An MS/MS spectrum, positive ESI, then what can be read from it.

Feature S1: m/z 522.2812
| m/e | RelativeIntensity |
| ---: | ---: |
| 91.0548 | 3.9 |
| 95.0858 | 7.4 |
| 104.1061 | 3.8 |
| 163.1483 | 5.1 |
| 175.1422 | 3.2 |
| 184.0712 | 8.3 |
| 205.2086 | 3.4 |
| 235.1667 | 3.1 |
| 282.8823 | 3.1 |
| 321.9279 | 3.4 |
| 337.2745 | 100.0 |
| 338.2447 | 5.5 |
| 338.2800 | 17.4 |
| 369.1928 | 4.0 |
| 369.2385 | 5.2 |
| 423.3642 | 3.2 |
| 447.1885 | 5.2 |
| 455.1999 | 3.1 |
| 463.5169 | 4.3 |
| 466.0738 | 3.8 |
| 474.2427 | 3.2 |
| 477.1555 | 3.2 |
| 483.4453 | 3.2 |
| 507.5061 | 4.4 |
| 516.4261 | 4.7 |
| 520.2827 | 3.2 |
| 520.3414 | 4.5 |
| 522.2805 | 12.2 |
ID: By mass alone: 163.1483 C12H19+, 95.0858 C7H11+. RT 399 s.

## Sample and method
Organism: Mus musculus
Instrument: maXis
Treatment: poly I:C, Streptococcus
Material: small intestine
Data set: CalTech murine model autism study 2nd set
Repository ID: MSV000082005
